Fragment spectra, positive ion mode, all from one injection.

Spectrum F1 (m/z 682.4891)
strong (>30%): 506.4501 [C30H61NNaO3+] 682.4877 [C36H69NNaO9+ precursor]
medium (5-30%): 507.4540
weak (<5%): 120.9262 145.9621 163.9748 184.8608 198.9911 284.7971 337.0851 346.7742 366.1313 401.1959 419.2093 488.4359 490.4507 492.4733 495.2599 508.4594 509.4552 519.2512 520.2580 523.4692 531.4356 545.4528 548.4597 551.3282 552.3373 607.3913 608.3981 643.4378 644.4427 663.4528 664.4591 679.4344 680.4743
Result: C36H69NNaO9+; most likely C36H69NO9 as [M+Na]+. No structure assigned. Another ion of the same compound would help confirm this. It comes off at 6.6 min.

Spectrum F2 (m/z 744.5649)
strong (>30%): 550.5175 [C35H68NO3+] 551.5206
medium (5-30%): 244.2048 [C17H26N+] 306.3008 324.3111 325.3149 532.5059 [C35H66NO2+] 552.5228 568.5281 [C35H70NO4+] 569.5301
weak (<5%): 95.0391 226.1929 245.2103 294.2979 307.3029 342.3230 533.5105 570.5364 726.5528 [C41H76NO9+] 727.5557
Result: Best ion formula, uncertain: C41H78NO10+. It comes off at 7.0 min.

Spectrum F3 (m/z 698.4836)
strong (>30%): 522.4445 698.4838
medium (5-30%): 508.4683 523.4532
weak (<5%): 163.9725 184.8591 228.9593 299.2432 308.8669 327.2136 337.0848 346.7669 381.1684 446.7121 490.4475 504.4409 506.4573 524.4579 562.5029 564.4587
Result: Candidate ion formulas, none certain: C38H68NO10+, score 0.14. It comes off at 6.3 min.

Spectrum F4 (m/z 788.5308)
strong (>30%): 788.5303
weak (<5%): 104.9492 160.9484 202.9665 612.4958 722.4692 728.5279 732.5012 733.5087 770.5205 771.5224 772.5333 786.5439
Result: Losses from the precursor: H2O to 770.5205, C6H8O6 to 612.4958. It comes off at 6.9 min.

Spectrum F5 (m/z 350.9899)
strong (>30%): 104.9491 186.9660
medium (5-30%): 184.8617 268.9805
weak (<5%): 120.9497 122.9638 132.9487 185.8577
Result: Likely inorganic or metal-containing ion. It comes off at 6.1 min.

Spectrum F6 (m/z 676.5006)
strong (>30%): 482.4517 483.4550
medium (5-30%): 238.2315 244.2069 [C17H26N+] 256.2422 464.4404 484.4557 500.4640 [C30H62NO4+] 501.4686
weak (<5%): 112.0787 184.0468 184.8589 186.9651 226.1962 226.2332 227.2333 239.2347 245.2087 257.2471 266.2649 268.9813 274.2561 284.2810 285.2736 327.2159 337.0872 346.7784 439.1920 465.4415 495.2630 502.4702 504.4321 505.4415 521.4573 658.4911 [C36H68NO9+] 659.4989
Result: Best ion formula, uncertain: C36H70NO10+. It comes off at 6.3 min.

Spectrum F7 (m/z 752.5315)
strong (>30%): 576.4947 [C34H67NNaO4+] 752.5317 [C40H75NNaO10+ precursor]
medium (5-30%): 577.4980
weak (<5%): 578.5032 618.5068 749.5009
Result: [M+Na]+ of C40H75NO10; a weak lead is CCCCCC=CCCCCCCCCCC(O)C(COC1OC(C(=O)O)C(O)C(O)C1O)NC(=O)C(O)CCCCCCCCCCCCC or something close to it. Another ion of the same compound would help confirm this. It comes off at 6.7 min.

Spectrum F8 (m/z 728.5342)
strong (>30%): 534.4844 [C34H64NO3+] 535.4875
medium (5-30%): 120.9265 163.9760 292.2833 310.2950 311.2974 516.4742 536.4910 552.4968 [C34H66NO4+] 553.5025 685.4369 686.4415 725.5041 726.5079
weak (<5%): 95.0410 109.0602 123.0785 184.8592 197.1637 228.9604 242.1890 282.2598 293.2858 328.3060 346.7748 517.4821 549.4631 551.4950 563.4989 585.4826 589.5173 683.4634 687.4429 710.5239 711.5288
Result: A weak lead: HexCer 34:3;O4, C40H73NO10, [M+H]+. It comes off at 6.5 min.

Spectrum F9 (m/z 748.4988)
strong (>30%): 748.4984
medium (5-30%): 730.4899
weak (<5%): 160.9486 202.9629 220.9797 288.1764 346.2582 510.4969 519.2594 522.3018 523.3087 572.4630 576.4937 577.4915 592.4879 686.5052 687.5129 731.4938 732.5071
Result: Losses from the precursor: H2O to 730.4899, C6H8O6 to 572.4630. It comes off at 6.6 min.

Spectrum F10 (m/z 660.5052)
strong (>30%): 256.2426 466.4568 467.4600
medium (5-30%): 228.2089 238.2313 257.2454 274.2545 [C19H32N+] 448.4477 [C30H58NO+] 468.4608 484.4675 485.4710 523.4692 [C33H63O4+]
weak (<5%): 95.0412 109.0585 184.8613 200.1721 229.2127 239.2345 258.2549 266.2658 275.2607 284.2781 346.7745 449.4479 495.2585 509.4470 519.2609 524.4720 642.4910 [C36H68NO8+] 643.4996
Result: [M+H]+ of C36H69NO9; a weak lead is CCCCCCCCCCCCCC(=O)NC(COC1OC(C(=O)O)C(O)C(O)C1O)C(O)CCCCCCCCCCCCC or something close to it. Likely class: Sphingolipids. It comes off at 6.5 min.
Possible structures for C36H69NO9 [M+H]+ (probability): 0.34 CCCCCCCCCCCCCC(=O)NC(COC1OC(C(=O)O)C(O)C(O)C1O)C(O)CCCCCCCCCCCCC | 0.03 CCCCCCCCCCCCCCCC(O)C(COC1OC(C(=O)O)C(O)C(O)C1O)NC(=O)CCCCCCCCCCC (in silico) | 0.63 not listed

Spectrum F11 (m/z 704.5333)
strong (>30%): 284.2766 510.4843 [C32H64NO3+] 511.4878
medium (5-30%): 244.2055 [C17H26N+] 266.2648 285.2808 492.4739 [C32H62NO2+] 512.4873 524.4694 [C32H62NO4+] 528.4940 [C32H66NO4+] 529.4975
weak (<5%): 95.0401 97.0576 109.0572 120.9270 226.1967 245.2094 254.2651 255.2694 267.2662 286.2169 302.2902 493.4779 495.2630 525.4768 530.5041 532.4714 546.4561 563.5010 [C36H67O4+] 564.5056 607.3825 644.4368 645.4413 686.5184 701.5001 702.5042
Result: [M+H]+ of C38H73NO10; a weak lead is Alpha-Galactouronosylceramide II, CCCCCCCCCCCCCCCC(O)C(COC1OC(C(=O)O)C(O)C(O)C1O)NC(=O)C(O)CCCCCCCCCCCC or something close to it. Likely class: Sphingolipids. It comes off at 6.7 min.
Possible structures for C38H73NO10 [M+H]+ (probability): 0.34 Alpha-Galactouronosylceramide II, CCCCCCCCCCCCCCCC(O)C(COC1OC(C(=O)O)C(O)C(O)C1O)NC(=O)C(O)CCCCCCCCCCCC | 0.05 CCCCCCCCCCCCCCC(O)C(O)C(COC1OC(C(=O)O)C(O)C(O)C1O)NC(=O)CCCCCCCCCCCCC (in silico) | 0.61 not listed

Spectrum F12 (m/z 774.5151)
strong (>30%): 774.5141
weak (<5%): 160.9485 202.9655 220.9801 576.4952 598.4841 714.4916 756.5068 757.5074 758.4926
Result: Losses from the precursor: C2H4O2 to 714.4916, C6H8O6 to 598.4841. It comes off at 6.7 min.

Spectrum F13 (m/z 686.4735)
strong (>30%): 120.9260 163.9762 523.4667 545.4518 [C33H62NaO4+]
medium (5-30%): 95.0389 184.8613 244.2055 284.7936 346.7690 401.1996 496.4679 509.4568 510.4631 514.4808 [C31H64NO4+] 519.2559 520.2570 524.4774 531.4335 535.4730 546.4539 549.4916 629.4139 [C32H63NaO8P+] 643.4358 [C33H65NaO8P+] 644.4261 [C32H64NNaO8P+] 684.4993
weak (<5%): 138.9359 145.9645 [C3HNO4P+] 225.1973 228.9580 242.8269 262.2315 266.8713 444.2383 511.4578 532.4469 645.4193
Result: Best ion formula, uncertain: C35H70NNaO8P+. It comes off at 6.5 min.

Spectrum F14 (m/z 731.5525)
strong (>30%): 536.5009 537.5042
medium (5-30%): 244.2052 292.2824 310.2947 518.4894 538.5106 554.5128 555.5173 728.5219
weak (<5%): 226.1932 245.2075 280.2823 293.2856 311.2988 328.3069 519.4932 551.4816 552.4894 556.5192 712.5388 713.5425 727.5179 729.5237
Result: [M+H]+ of C40H75NO10; a weak lead is CCCCCC=CCCCCCCCCCC(O)C(COC1OC(C(=O)O)C(O)C(O)C1O)NC(=O)C(O)CCCCCCCCCCCCC or something close to it. The selected precursor is its M+1 isotope peak. It comes off at 6.7 min.

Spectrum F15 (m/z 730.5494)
strong (>30%): 536.5005 [C34H66NO3+] 537.5040
medium (5-30%): 244.2051 [C17H26N+] 292.2821 310.2946 311.2978 518.4901 [C34H64NO2+] 538.5080 554.5124 [C34H68NO4+] 555.5153 727.5187
weak (<5%): 226.1924 245.2092 266.2633 280.2806 284.2764 293.2845 328.3065 519.4925 551.4819 556.5169 686.4410 712.5386 713.5375 728.5172
Result: C40H76NO10+; most likely C40H75NO10 as [M+H]+. No structure assigned. It comes off at 6.7 min.
Possible structures for C40H75NO10 [M+H]+ (probability): 0.30 CCCCCCC=CCCCCCCCCCC(O)C(COC1OC(C(=O)O)C(O)C(O)C1O)NC(=O)C(O)CCCCCCCCCCCC | 0.70 not listed

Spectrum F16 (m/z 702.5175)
strong (>30%): 508.4702 [C32H62NO3+] 509.4718
medium (5-30%): 244.2061 [C17H26N+] 264.2487 282.2597 490.4586 [C32H60NO2+] 510.4730 526.4798 [C32H64NO4+] 527.4795 [C36H63O2+] 699.4861
weak (<5%): 95.0401 121.0619 184.8591 216.1719 226.1910 228.9594 238.2280 245.2062 256.2466 265.2544 283.2614 286.2195 292.2853 300.2732 310.2895 311.2918 337.0936 346.7769 491.4635 523.4499 528.4861 551.4995 563.5019 [C36H67O4+] 564.5028 684.5032 700.4907
Result: Best ion formula, uncertain: C38H72NO10+. It comes off at 6.4 min.

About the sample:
Organism or sample type: Xenorhabdus hominickii
MS platform: impact HD
Strain: DSM 17903
Medium: DSMZ medium 1
Extract: water
Setting: growth temperature 30 C
Title: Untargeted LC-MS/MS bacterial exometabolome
Keywords: Natural products
Accession: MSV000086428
